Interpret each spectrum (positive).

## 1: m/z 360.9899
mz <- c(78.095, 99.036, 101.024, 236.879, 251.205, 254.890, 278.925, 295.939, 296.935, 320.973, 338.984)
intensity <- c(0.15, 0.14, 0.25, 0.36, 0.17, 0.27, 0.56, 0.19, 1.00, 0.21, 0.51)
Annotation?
Likely inorganic or metal-containing ion. Confidence 0.80. Retention time: 25.0 min. CE 30.

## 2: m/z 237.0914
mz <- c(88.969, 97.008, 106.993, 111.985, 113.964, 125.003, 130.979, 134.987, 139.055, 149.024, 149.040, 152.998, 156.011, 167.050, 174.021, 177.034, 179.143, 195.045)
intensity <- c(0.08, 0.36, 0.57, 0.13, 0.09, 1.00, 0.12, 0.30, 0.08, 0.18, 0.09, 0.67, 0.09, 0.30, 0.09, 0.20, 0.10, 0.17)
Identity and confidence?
Unassigned. The spectrum may be mixed. Retention time: 25.2 min. CE 30.

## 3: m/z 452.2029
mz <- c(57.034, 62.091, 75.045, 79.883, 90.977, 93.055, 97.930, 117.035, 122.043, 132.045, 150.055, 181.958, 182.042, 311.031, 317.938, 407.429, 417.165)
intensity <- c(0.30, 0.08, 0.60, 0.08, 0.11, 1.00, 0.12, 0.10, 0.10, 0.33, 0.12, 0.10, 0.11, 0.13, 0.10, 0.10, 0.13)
label <- c("C3H5O+", NA, "C3H7O2+", NA, NA, "C3H9O3+", NA, "C8H5O+", NA, "C8H6NO+", "C8H8NO2+", NA, NA, NA, NA, NA, NA)
What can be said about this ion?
Likely formula C21H26N2O8 ([M+NH4]+, ion C21H30N3O8+). Likely class: Benzene and substituted derivatives. This scan alone may not settle the call. Confidence 0.88. Retention time: 25.4 min. CE 30.
Candidates for C21H26N2O8 [M+NH4]+, with the chance of each: 17% O=C(Nc1ccc(Cc2ccc(NC(=O)OCC(O)CO)cc2)cc1)OCC(O)CO (in silico); 5% O=C(Nc1ccc(Cc2ccc(NC(=O)OC(CO)CO)cc2)cc1)OC(CO)CO; 78% not listed

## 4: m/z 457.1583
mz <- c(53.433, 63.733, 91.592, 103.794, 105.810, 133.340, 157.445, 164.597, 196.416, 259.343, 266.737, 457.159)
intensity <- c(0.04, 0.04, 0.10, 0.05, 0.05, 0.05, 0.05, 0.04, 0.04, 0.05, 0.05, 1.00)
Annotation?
Best ion formula, uncertain: C21H26N2NaO8+. Another ion of the same compound would help confirm this. The spectrum may be mixed. Retention time: 25.6 min. CE 30.

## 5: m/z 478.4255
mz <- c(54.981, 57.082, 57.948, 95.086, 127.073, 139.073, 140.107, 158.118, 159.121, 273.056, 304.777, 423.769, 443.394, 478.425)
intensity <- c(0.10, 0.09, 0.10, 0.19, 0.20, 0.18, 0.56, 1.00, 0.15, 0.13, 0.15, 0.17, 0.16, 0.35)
label <- c(NA, NA, NA, "C7H11+", NA, NA, "C8H14NO+", "C8H16NO2+", NA, NA, NA, NA, NA, "C30H56NO3+ (precursor)")
Best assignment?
Best ion formula, uncertain: C30H56NO3+. Confidence 0.55. Retention time: 25.6 min. CE 30.

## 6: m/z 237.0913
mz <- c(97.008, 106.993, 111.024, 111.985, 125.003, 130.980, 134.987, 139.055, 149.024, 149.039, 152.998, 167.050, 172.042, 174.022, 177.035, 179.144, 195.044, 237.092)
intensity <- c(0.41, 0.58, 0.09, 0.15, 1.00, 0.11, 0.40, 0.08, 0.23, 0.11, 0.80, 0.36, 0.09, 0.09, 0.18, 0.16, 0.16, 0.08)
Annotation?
No annotation. The spectrum may be mixed. Retention time: 25.8 min. CE 30.

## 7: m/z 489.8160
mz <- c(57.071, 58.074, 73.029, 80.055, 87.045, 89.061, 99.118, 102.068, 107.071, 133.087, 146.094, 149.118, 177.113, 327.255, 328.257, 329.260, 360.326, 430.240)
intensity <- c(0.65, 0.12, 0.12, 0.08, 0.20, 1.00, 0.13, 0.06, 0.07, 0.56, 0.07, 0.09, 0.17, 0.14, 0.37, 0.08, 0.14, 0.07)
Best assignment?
Unknown. The spectrum may be mixed. Retention time: 25.8 min. CE 30.

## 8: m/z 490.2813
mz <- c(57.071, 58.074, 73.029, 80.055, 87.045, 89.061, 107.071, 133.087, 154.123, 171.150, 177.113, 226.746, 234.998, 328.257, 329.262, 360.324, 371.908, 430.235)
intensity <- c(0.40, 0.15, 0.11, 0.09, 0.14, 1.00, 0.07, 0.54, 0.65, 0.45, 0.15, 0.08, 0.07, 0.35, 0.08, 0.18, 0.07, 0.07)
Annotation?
No annotation. The spectrum may be mixed. Retention time: 25.9 min. CE 30.

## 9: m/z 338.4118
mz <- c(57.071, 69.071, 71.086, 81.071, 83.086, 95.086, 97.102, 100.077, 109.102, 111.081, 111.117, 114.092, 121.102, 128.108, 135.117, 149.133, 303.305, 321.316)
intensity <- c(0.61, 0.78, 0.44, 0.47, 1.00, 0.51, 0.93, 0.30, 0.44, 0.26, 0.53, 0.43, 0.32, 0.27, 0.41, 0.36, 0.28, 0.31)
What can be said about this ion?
Unknown. The spectrum may be mixed. Retention time: 25.9 min. CE 30.

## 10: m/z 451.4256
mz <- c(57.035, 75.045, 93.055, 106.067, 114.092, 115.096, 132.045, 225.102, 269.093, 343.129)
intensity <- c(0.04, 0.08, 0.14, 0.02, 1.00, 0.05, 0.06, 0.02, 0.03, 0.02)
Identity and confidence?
Tentative formulas, best first: C28H55N2O2+, score 0.50. Assuming C28H55N2O2+: main product ions: 114.092 C6H12NO+, 75.045 C3H7O2+, 57.035 C3H5O+. Retention time: 25.9 min. CE 30.

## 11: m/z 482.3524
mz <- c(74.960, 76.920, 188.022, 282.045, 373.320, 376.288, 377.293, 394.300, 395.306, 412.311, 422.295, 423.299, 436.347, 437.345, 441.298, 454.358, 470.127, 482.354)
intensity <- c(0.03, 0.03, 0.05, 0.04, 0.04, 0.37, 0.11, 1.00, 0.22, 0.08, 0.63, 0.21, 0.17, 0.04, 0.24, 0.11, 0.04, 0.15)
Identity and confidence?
Precursor loses CO to 454.358, CH2O2 to 436.347. Retention time: 25.9 min. CE 30.

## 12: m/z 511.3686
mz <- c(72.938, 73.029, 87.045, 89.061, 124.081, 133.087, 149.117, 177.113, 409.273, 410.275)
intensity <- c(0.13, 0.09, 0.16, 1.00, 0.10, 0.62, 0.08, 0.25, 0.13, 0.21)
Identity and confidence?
No annotation. The spectrum may be mixed. Retention time: 25.9 min. CE 30.

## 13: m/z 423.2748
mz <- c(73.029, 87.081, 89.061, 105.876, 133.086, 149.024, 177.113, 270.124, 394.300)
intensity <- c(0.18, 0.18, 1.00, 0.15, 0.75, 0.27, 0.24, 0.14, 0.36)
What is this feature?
Unassigned. Retention time: 26.0 min. CE 30.

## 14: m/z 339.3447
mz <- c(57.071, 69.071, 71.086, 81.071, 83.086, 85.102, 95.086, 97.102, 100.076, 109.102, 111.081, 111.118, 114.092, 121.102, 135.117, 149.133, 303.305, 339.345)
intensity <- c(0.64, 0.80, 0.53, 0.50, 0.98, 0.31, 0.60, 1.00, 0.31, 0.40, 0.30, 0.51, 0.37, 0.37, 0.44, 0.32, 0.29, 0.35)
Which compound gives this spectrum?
No confident match or formula. Retention time: 26.0 min. CE 30.

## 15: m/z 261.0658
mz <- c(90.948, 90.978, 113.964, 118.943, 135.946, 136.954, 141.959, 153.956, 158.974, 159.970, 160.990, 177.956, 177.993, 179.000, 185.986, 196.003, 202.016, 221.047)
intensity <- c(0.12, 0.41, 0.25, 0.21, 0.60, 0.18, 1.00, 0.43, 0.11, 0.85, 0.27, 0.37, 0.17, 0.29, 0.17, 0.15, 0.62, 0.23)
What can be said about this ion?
Likely iron adduct ion: FeC9H19NO4+. Confidence 0.83. Retention time: 26.1 min. CE 30.

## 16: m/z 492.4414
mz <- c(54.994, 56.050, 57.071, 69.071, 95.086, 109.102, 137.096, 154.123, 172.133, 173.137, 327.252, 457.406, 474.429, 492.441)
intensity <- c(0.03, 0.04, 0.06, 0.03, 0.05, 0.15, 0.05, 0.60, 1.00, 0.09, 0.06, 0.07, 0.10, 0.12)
label <- c(NA, NA, "C4H9+", NA, "C7H11+", "C8H13+", "C9H13O+", "C9H16NO+", "C9H18NO2+", NA, NA, "C31H53O2+", NA, "C31H58NO3+ (precursor)")
Annotation?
Best ion formula, uncertain: C31H58NO3+. Confidence 0.87. Retention time: 26.2 min. CE 30.

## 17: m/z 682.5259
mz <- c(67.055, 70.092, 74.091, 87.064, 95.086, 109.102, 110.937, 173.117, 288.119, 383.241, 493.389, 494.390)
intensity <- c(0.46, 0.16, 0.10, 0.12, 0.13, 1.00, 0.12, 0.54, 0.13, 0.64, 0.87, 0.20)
label <- c("C5H7+", NA, NA, NA, "C7H11+", "C8H13+", NA, "C9H17O3+", NA, NA, "C30H53O5+", NA)
Best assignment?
Best ion formula, uncertain: C39H72NO8+. Retention time: 26.4 min. CE 30.

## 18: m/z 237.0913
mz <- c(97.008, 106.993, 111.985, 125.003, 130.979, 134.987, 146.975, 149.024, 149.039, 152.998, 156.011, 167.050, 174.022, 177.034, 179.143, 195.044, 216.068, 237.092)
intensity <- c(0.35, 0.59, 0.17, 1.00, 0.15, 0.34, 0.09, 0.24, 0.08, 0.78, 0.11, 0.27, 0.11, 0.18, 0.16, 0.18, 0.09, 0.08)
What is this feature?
No confident match or formula. The spectrum may be mixed. Retention time: 26.4 min. CE 30.

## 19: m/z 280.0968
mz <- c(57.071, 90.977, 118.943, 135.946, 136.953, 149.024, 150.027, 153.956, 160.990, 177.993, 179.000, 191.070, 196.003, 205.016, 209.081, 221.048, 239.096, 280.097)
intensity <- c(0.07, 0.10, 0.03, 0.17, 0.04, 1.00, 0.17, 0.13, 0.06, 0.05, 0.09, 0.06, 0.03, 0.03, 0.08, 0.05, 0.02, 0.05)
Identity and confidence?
Tentative formulas, best first: C17H14NO3+, score 0.59. Top candidate: [M+H]+ of C17H13NO3. Assuming C17H14NO3+: fragments: 191.070 C11H11O3+, 149.024 C8H5O3+. Retention time: 26.6 min. CE 30.

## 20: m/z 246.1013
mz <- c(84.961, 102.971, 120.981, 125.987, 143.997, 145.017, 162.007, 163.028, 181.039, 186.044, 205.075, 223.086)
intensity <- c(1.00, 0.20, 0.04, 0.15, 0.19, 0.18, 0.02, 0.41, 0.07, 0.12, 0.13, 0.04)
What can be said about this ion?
Likely calcium adduct ion: CaC9H20NO4+. Confidence 0.85. Retention time: 26.7 min. CE 30.

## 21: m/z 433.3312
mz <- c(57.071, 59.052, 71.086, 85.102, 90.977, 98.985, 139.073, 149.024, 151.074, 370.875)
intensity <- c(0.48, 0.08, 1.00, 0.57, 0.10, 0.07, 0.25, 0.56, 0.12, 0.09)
label <- c("C4H9+", NA, "C5H11+", "C6H13+", NA, NA, NA, "C8H5O3+", NA, NA)
Which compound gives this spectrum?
Likely formula C27H44O4 ([M+H]+, ion C27H45O4+). Confidence 0.90. Retention time: 26.8 min. CE 30.
Candidates for C27H44O4 [M+H]+, with the chance of each: 14% CC(C)CCCCCCCOC(=O)c1ccccc1C(=O)OCCCCCCC(C)C; 9% 2-O-decyl 1-O-nonyl benzene-1,2-dicarboxylate, CCCCCCCCCCOC(=O)c1ccccc1C(=O)OCCCCCCCCC; 77% not listed

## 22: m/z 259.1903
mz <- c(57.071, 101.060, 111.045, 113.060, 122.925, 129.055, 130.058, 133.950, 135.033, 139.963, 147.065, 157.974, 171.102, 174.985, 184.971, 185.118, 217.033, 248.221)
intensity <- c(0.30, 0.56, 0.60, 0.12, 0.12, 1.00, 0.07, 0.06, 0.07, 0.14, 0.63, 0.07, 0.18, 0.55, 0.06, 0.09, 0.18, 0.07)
label <- c("C4H9+", "C5H9O2+", "C6H7O2+", "C6H9O2+", NA, "C6H9O3+", NA, NA, NA, NA, "C6H11O4+", NA, "C9H15O3+", NA, NA, "C10H17O3+", NA, NA)
What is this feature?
Tentatively dibutyladipate, CCCCOC(=O)CCCCC(=O)OCCCC (C14H26O4, [M+H]+). Likely class: Fatty Acyls. Confidence 0.55. Retention time: 26.9 min. CE 30.
Candidates for C14H26O4 [M+H]+, with the chance of each: 55% dibutyladipate, CCCCOC(=O)CCCCC(=O)OCCCC; 19% Diisobutyl adipate, CC(C)COC(=O)CCCCC(=O)OCC(C)C; 26% not listed

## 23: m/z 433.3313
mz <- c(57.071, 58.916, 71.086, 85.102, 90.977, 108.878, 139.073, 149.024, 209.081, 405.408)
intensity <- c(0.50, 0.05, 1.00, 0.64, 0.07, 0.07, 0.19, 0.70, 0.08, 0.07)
label <- c("C4H9+", NA, "C5H11+", "C6H13+", NA, NA, NA, "C8H5O3+", "C11H13O4+", NA)
What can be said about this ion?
Likely formula C27H44O4 ([M+H]+, ion C27H45O4+). Likely class: Benzene and substituted derivatives. Confidence 0.91. Retention time: 27.3 min. CE 30.
Candidates for C27H44O4 [M+H]+, with the chance of each: 14% CC(C)CCCCCCCOC(=O)c1ccccc1C(=O)OCCCCCCC(C)C; 9% 2-O-decyl 1-O-nonyl benzene-1,2-dicarboxylate, CCCCCCCCCCOC(=O)c1ccccc1C(=O)OCCCCCCCCC; 77% not listed

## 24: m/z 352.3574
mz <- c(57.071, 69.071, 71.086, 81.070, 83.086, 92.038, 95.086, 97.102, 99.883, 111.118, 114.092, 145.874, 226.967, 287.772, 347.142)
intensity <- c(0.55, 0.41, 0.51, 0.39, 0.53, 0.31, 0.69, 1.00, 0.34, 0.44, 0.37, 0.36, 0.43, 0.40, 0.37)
label <- c("C4H9+", "C5H9+", "C5H11+", "C6H9+", "C6H11+", NA, "C7H11+", "C7H13+", NA, "C8H15+", "C6H12NO+", NA, NA, NA, NA)
Identity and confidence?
Best ion formula, uncertain: C23H46NO+. Confidence 0.79. Retention time: 27.6 min. CE 30.

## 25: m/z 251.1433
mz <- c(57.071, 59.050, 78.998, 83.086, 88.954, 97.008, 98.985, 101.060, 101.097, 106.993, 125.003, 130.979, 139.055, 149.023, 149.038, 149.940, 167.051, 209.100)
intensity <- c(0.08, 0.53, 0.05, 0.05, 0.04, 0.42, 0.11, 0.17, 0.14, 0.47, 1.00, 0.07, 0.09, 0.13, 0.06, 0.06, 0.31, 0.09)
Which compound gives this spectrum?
Unknown. The spectrum may be mixed. Retention time: 27.7 min. CE 30.

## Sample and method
Study organism: Reticulitermes speratus
Mass spectrometer: Q Exactive
Sample metadata: organism: Reticulitermes speratus; isolate: SQMC_MT552; tissue: Secondary queen midgut content; sex: female
